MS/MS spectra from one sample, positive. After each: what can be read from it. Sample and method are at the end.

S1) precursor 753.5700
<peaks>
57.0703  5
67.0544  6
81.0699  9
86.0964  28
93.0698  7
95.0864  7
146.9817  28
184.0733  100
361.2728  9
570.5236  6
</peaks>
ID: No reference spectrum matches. Formula: undetermined. It comes off at 5.6 min.

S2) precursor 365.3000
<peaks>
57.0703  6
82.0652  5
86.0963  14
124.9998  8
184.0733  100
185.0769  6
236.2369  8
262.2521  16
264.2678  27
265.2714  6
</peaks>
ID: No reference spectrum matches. Formula: undetermined. It comes off at 5.6 min.

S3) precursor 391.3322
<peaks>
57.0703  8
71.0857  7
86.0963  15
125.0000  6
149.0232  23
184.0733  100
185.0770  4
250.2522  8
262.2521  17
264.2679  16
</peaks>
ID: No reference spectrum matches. Formula: undetermined. It comes off at 5.6 min.

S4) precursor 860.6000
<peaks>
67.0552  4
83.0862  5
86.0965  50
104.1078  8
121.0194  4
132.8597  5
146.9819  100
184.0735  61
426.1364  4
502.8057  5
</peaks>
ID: Ion formula probably C46H87NO11P+. It comes off at 6.5 min.
Peaks: m/z 67.0552 C5H7+ | m/z 83.0862 C6H11+ | m/z 86.0965 C5H12N+ | m/z 104.1078 C5H14NO+ | m/z 184.0735 C5H15NO4P+

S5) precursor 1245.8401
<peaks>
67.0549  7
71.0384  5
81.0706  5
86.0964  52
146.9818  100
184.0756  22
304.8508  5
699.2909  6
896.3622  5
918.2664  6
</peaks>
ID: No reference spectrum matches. Formula: undetermined. It comes off at 6.5 min.

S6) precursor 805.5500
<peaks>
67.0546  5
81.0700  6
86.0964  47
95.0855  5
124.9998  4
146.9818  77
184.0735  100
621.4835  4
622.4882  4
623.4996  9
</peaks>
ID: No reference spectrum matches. Formula: undetermined. It comes off at 6.5 min.

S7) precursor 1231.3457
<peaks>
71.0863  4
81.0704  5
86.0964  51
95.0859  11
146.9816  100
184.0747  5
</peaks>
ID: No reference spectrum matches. Formula: undetermined. It comes off at 6.8 min.

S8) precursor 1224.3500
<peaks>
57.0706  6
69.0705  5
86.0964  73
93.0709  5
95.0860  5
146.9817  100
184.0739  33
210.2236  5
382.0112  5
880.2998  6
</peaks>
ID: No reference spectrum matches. Formula: undetermined. It comes off at 6.8 min.

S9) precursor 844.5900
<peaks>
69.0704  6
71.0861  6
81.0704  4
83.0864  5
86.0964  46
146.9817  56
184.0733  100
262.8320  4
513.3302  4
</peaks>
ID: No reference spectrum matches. Formula: undetermined. It comes off at 6.8 min.

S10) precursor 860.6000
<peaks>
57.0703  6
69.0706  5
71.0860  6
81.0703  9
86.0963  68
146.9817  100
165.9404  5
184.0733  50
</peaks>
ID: Ion formula probably C46H87NO11P+. It comes off at 7.0 min.
Peaks: m/z 57.0703 C4H9+ | m/z 69.0706 C5H9+ | m/z 71.0860 C5H11+ | m/z 81.0703 C6H9+ | m/z 86.0963 C5H12N+ | m/z 184.0733 C5H15NO4P+

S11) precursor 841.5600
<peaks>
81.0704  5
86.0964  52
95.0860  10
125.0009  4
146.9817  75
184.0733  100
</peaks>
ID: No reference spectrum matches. Formula: undetermined. It comes off at 7.0 min.

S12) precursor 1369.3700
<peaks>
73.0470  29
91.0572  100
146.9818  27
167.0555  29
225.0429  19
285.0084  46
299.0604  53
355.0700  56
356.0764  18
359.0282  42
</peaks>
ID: Likely siloxane background ion. It comes off at 7.0 min.

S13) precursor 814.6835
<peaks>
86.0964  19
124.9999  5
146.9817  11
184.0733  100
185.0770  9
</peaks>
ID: [M+H]+ of SM 42:2;O2, C47H93N2O6P. What was isolated is the M+1 isotope of that ion. It comes off at 7.0 min.

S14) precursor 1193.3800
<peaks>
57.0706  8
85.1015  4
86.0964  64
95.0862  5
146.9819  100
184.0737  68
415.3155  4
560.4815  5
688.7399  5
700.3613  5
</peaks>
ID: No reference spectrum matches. Formula: undetermined. It comes off at 7.1 min.

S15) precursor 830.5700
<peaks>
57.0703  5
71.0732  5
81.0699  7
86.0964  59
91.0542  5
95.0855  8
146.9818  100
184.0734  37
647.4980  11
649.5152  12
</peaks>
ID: Ion formula probably C46H82NNaO8P+. It comes off at 7.1 min.
Peaks: m/z 57.0703 C4H9+ | m/z 81.0699 C6H9+ | m/z 86.0964 C5H12N+ | m/z 91.0542 C7H7+ | m/z 95.0855 C7H11+ | m/z 146.9818 C2H5NaO4P+

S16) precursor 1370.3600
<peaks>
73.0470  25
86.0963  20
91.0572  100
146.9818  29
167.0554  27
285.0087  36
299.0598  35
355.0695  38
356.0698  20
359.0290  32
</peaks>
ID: Likely siloxane background ion. It comes off at 7.2 min.

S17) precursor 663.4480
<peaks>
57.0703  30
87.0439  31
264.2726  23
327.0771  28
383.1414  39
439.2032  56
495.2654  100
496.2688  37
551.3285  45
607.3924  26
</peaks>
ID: Likely Tris(2,4-di-tert-butylphenyl)phosphate, CC(C)(C)c1ccc(OP(=O)(Oc2ccc(C(C)(C)C)cc2C(C)(C)C)Oc2ccc(C(C)(C)C)cc2C(C)(C)C)c(C(C)(C)C)c1 (C42H63O4P, [M+H]+). Class: Organic phosphoric acids and derivatives. It comes off at 7.3 min.
Chance of each structure for C42H63O4P [M+H]+: Tris(2,4-di-tert-butylphenyl)phosphate, CC(C)(C)c1ccc(OP(=O)(Oc2ccc(C(C)(C)C)cc2C(C)(C)C)Oc2ccc(C(C)(C)C)cc2C(C)(C)C)c(C(C)(C)C)c1 79% | other 21%
Peaks: m/z 57.0703 C4H9+ (*C(C)(C)C) | m/z 327.0771 C18H16O4P+ | m/z 383.1414 C22H24O4P+ | m/z 439.2032 C26H32O4P+ | m/z 495.2654 C30H40O4P+ | m/z 551.3285 C34H48O4P+ | m/z 607.3924 C38H56O4P+ loss of C4H8

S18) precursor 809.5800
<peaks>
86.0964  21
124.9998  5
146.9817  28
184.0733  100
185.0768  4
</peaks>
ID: Ion formula probably C45H82N2O8P+. It comes off at 7.3 min.
Peaks: m/z 86.0964 C5H12N+ | m/z 124.9998 C2H6O4P+ | m/z 184.0733 C5H15NO4P+

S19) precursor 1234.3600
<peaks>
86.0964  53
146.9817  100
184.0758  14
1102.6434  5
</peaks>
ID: Likely siloxane background ion. A better scan would help confirm this. It comes off at 7.5 min.

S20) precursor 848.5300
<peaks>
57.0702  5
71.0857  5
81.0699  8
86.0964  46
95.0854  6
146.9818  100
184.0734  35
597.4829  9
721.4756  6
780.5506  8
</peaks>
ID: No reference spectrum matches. Formula: undetermined. It comes off at 7.6 min.

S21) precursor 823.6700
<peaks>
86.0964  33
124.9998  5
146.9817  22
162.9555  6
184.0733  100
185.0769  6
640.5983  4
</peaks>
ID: Ion formula probably C46H93N2NaO6P+. It comes off at 7.7 min.
Peaks: m/z 86.0964 C5H12N+ | m/z 146.9817 C2H5NaO4P+

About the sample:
Mass spectrometer: Q Exactive
Method: C18 RP-UHPLC, positive mode, Q Exactive
Run type: blank
Data set: ONR HumanStudy
Accession: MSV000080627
